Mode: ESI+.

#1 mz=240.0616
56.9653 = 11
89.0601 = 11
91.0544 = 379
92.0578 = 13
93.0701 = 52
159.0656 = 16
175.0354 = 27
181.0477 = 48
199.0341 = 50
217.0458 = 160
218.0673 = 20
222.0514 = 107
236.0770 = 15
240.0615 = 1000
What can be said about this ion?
Neutral losses: H2O to 222.0514. Fragments with one fitting formula: 93.0701 C7H9+, 91.0544 C7H7+. No confident formula. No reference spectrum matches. It comes off at 3.0 min.

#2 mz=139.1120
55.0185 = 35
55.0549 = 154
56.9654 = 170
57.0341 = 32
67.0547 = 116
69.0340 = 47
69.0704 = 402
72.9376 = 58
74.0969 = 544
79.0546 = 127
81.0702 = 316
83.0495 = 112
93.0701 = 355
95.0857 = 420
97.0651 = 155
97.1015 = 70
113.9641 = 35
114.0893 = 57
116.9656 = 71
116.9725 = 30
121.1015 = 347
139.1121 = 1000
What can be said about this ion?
Composition C9H15O+; not identified further. Estimated probability 1.00. It comes off at 3.3 min.
Ranked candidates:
- 10% Trans,cis-2,6-Nonadienal, CCC=CCCC=CC=O as [M+H]+
- 5% 4-Hydroxynonenal, CCCCCC(O)C=CC=O as [M+H-H2O]+
- 3% 2-prop-2-enylcyclohexan-1-one, C=CCC1CCCCC1=O as [M+H]+
- 82% other
Fragment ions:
- m/z 55.0185 C3H3O+ (C6H12 lost)
- m/z 55.0549 C4H7+ (C5H8O lost)
- m/z 57.0341 C3H5O+ (C6H10 lost)
- m/z 67.0547 C5H7+ (C4H8O lost)
- m/z 69.0340 C4H5O+ (C5H10 lost)
- m/z 69.0704 C5H9+ (C4H6O lost)
- m/z 79.0546 C6H7+ (C3H8O lost)
- m/z 81.0702 C6H9+ (C3H6O lost)
- m/z 83.0495 C5H7O+ (C4H8 lost)
- m/z 93.0701 C7H9+ (C2H6O lost)
- m/z 95.0857 C7H11+ (C2H4O lost)
- m/z 97.0651 C6H9O+ (C3H6 lost)
- m/z 97.1015 C7H13+ (C2H2O lost)
- m/z 121.1015 C9H13+ (H2O lost)
- m/z 139.1121 C9H15O+ precursor

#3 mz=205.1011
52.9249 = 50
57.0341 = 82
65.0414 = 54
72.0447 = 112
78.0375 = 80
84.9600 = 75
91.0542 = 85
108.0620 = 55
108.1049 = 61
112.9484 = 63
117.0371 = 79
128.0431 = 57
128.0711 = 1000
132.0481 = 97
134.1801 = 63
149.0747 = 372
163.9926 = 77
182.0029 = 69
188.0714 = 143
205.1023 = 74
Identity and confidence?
Likely formula C8H16N2O2S ([M+H]+, ion C8H17N2O2S+). Likely class: Carboxylic acids and derivatives. Estimated probability 0.87. It comes off at 2.9 min.
Ranked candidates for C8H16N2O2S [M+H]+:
- 10% CCC(=O)NCCC(=O)NCCS (in silico)
- 90% other
Fragment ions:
- m/z 57.0341 C3H5O+
- m/z 72.0447 C3H6NO+
- m/z 78.0375 C2H8NS+
- m/z 91.0542 C7H7+
- m/z 117.0371 C5H9OS+ (C3H8N2O lost)
- m/z 128.0711 C6H10NO2+ (C2H7NS lost)
- m/z 132.0481 C5H10NOS+ (C3H7NO lost)
- m/z 149.0747 C5H13N2OS+ (C3H4O lost)
- m/z 205.1023 C8H17N2O2S+ precursor

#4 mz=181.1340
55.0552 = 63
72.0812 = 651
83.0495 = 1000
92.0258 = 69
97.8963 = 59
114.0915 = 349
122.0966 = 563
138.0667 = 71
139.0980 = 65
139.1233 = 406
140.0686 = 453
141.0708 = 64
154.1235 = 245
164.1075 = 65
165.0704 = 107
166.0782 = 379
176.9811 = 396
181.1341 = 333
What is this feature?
Likely formula C10H16N2O ([M+H]+, ion C10H17N2O+). Estimated probability 0.84. It comes off at 2.9 min.
Ranked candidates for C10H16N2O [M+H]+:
- 18% CC(=O)NCCCCn1cccc1 (in silico)
- 82% other
Fragment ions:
- m/z 55.0552 C4H7+
- m/z 72.0812 C4H10N+
- m/z 83.0495 C5H7O+ (C5H10N2 lost)
- m/z 114.0915 C6H12NO+ (C4H5N lost)
- m/z 122.0966 C8H12N+ (C2H5NO lost)
- m/z 139.1233 C8H15N2+ (C2H2O lost)
- m/z 154.1235 C9H16NO+ (HCN lost)
- m/z 164.1075 C10H14NO+ (NH3 lost)
- m/z 181.1341 C10H17N2O+ precursor

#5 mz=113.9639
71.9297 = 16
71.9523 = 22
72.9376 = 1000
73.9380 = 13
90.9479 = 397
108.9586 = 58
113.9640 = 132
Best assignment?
Probably not a sample metabolite as such: iron adduct ion, FeC2H4NO+. Estimated probability 0.97. It comes off at 3.2 min.

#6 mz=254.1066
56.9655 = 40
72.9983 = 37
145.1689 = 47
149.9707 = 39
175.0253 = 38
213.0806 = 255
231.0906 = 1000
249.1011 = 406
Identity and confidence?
Reads as metal adduct ion. Estimated probability 0.59. It comes off at 3.3 min.

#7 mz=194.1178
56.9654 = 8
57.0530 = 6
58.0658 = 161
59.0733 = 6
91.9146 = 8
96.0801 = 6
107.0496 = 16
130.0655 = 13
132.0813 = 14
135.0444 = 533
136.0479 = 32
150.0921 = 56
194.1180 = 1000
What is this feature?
[M]+ of C11H16NO2; best candidate, uncertain: (4-carboxyphenyl)methyl-trimethylazanium, C[N+](C)(C)Cc1ccc(C(=O)O)cc1. Estimated probability 0.57. It comes off at 3.2 min.
Ranked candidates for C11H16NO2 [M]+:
- 57% (4-carboxyphenyl)methyl-trimethylazanium, C[N+](C)(C)Cc1ccc(C(=O)O)cc1
- 6% (3-carboxyphenyl)methyl-trimethylazanium, C[N+](C)(C)Cc1cccc(C(=O)O)c1
- 37% other
Fragment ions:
- m/z 58.0658 C3H8N+
- m/z 135.0444 C8H7O2+ (C3H9N lost)
- m/z 150.0921 C9H12NO+ (C2H4O lost)
- m/z 194.1180 C11H16NO2+ precursor

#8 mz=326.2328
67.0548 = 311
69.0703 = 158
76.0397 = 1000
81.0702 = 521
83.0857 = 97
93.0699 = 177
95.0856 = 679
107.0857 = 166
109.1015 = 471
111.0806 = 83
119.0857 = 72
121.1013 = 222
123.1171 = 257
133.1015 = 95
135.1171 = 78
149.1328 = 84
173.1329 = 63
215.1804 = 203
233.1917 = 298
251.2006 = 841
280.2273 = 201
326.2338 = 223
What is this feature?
Tentatively the lipid FA 16:2;O amide of glycine (C18H31NO4, [M+H]+). Estimated probability 0.69. It comes off at 3.4 min.
Fragment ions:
- m/z 67.0548 C5H7+
- m/z 69.0703 C5H9+
- m/z 76.0397 C2H6NO2+
- m/z 81.0702 C6H9+
- m/z 83.0857 C6H11+
- m/z 93.0699 C7H9+
- m/z 95.0856 C7H11+
- m/z 107.0857 C8H11+
- m/z 109.1015 C8H13+
- m/z 111.0806 C7H11O+
- m/z 119.0857 C9H11+
- m/z 121.1013 C9H13+
- m/z 123.1171 C9H15+
- m/z 133.1015 C10H13+
- m/z 135.1171 C10H15+
- m/z 149.1328 C11H17+
- m/z 173.1329 C13H17+
- m/z 215.1804 C16H23+
- m/z 251.2006 C16H27O2+ (C2H5NO2 lost)
- m/z 280.2273 C17H30NO2+ (CH2O2 lost)
- m/z 326.2338 C18H32NO4+ precursor

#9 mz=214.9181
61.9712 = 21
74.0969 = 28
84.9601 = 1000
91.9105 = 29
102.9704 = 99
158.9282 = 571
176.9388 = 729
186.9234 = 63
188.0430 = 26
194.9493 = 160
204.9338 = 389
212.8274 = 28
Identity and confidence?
Reads as inorganic or metal-containing ion. Estimated probability 0.80. It comes off at 3.3 min.

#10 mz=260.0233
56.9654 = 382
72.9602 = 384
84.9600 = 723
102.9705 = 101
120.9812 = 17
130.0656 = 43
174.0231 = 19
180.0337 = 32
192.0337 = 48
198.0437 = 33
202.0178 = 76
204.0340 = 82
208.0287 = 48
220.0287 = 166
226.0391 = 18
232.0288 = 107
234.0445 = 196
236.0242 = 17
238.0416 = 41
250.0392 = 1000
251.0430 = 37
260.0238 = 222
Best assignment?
Probably not a sample metabolite as such: calcium adduct ion, CaC11H10NO4+. Estimated probability 0.79. It comes off at 3.2 min.

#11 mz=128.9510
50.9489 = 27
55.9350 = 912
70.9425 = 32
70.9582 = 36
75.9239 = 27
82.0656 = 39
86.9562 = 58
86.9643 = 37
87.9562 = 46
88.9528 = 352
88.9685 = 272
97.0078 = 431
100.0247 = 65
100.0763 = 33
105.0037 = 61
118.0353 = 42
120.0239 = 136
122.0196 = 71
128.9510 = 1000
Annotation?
Reads as inorganic or metal-containing ion. Estimated probability 0.80. It comes off at 3.1 min.

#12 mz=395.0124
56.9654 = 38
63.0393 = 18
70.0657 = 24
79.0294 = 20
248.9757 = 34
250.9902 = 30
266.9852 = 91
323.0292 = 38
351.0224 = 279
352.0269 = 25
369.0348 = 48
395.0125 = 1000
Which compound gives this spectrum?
Tentative composition C18H14Cl3N2O2+. Estimated probability 0.51. It comes off at 3.0 min.
Ranked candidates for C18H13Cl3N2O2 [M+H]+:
- 10% CCc1c(C(=O)O)c(-c2cc(Cl)cc(Cl)c2)nn1-c1ccc(Cl)cc1
- 90% other
Fragment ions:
- m/z 70.0657 C4H8N+
- m/z 79.0294 C4H3N2+
- m/z 248.9757 C9H8Cl3N2+
- m/z 351.0224 C17H14Cl3N2+ (CO2 lost)
- m/z 395.0125 C18H14Cl3N2O2+ precursor

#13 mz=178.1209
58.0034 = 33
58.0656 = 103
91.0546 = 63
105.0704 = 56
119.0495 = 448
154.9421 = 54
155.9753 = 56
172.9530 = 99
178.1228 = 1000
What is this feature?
Likely formula C11H15NO ([M+H]+, ion C11H16NO+). Estimated probability 0.88. It comes off at 3.4 min.
Fragment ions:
- m/z 58.0656 C3H8N+
- m/z 91.0546 C7H7+ (C4H9NO lost)
- m/z 105.0704 C8H9+ (C3H7NO lost)
- m/z 119.0495 C8H7O+ (C3H9N lost)
- m/z 178.1228 C11H16NO+ precursor

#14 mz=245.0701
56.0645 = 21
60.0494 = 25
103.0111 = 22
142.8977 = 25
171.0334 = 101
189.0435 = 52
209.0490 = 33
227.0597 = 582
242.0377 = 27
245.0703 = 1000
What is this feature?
Reads as metal adduct ion. Estimated probability 0.92. It comes off at 3.3 min.

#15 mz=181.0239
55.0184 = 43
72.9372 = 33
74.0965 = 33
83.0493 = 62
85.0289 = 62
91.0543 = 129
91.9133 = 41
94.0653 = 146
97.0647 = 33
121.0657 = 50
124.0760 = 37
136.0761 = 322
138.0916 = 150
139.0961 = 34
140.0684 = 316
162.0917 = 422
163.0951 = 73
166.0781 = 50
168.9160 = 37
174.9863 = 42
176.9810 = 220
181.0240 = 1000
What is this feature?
Fragments with one fitting formula: 85.0289 C4H5O2+, 55.0184 C3H3O+. No confident formula. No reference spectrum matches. It comes off at 3.0 min.

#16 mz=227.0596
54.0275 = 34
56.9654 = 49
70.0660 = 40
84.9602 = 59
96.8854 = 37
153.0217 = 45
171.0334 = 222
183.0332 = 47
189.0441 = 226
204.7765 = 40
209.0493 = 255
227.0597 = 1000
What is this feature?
Reads as metal adduct ion. Estimated probability 0.97. It comes off at 3.3 min.

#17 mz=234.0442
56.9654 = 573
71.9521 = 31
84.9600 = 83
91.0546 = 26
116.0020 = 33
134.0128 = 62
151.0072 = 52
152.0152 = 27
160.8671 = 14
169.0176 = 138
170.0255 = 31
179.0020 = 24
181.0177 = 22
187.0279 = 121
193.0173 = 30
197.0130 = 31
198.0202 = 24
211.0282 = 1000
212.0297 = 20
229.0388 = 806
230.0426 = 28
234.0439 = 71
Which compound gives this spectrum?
Probably not a sample metabolite as such: calcium adduct ion, CaC10H12NO3+. Estimated probability 0.85. It comes off at 3.0 min.

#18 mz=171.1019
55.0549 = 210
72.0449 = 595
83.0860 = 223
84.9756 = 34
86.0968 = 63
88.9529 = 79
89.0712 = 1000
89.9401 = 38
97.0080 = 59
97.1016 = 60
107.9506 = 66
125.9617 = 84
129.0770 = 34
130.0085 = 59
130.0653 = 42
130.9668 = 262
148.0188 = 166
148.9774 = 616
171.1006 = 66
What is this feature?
Composition C9H15O3+; not identified further. Much of the strong signal is not assigned to this ion. It comes off at 3.2 min.

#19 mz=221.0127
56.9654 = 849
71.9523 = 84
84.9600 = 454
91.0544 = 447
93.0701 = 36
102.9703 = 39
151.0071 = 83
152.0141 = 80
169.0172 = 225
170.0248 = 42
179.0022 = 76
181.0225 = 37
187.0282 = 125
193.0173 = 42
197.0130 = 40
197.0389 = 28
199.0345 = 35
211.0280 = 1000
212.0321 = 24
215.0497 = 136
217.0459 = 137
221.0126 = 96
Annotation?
Probably not a sample metabolite as such: calcium adduct ion, CaC9H9O4+. Estimated probability 0.66. It comes off at 3.0 min.

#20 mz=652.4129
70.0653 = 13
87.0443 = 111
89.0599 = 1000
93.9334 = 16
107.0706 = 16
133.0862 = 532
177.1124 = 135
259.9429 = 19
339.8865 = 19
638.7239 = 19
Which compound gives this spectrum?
Likely HO-PEG14-OH, OCCOCCOCCOCCOCCOCCOCCOCCOCCOCCOCCOCCOCCOCCO (C28H58O15, [M+NH4]+). Likely class: Organooxygen compounds. Estimated probability 0.86. It comes off at 3.1 min.
Ranked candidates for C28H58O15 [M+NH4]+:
- 86% HO-PEG14-OH, OCCOCCOCCOCCOCCOCCOCCOCCOCCOCCOCCOCCOCCOCCO
- 14% other
Fragment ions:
- m/z 87.0443 C4H7O2+
- m/z 89.0599 C4H9O2+ (*CCOCCO)
- m/z 133.0862 C6H13O3+ (*CCOCCOCCO)
- m/z 177.1124 C8H17O4+ (*CCOCCOCCOCCO)

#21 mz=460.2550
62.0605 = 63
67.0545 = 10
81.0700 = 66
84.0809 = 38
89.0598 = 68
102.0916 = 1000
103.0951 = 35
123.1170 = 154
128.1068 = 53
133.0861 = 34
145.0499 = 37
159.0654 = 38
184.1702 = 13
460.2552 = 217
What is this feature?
Tentative formulas, best first: C22H38NO9+ (95% of fragment height). Assuming C22H38NO9+: main product ions: 123.1170 C9H15+, 89.0598 C4H9O2+, 81.0700 C6H9+. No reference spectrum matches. It comes off at 3.0 min.

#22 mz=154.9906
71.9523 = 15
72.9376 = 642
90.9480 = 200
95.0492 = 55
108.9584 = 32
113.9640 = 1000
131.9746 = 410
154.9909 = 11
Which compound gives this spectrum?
Reads as inorganic or metal-containing ion. Estimated probability 0.80. It comes off at 3.1 min.

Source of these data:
Organism or sample type: Homo sapiens
Instrument: Q Exactive
Preparation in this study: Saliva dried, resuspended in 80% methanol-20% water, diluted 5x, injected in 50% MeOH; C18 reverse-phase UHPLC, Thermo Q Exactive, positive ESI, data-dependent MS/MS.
This injection: material: saliva; extract: 80% methanol; time: 10:00 h
Project: SEED - Saliva Dataset
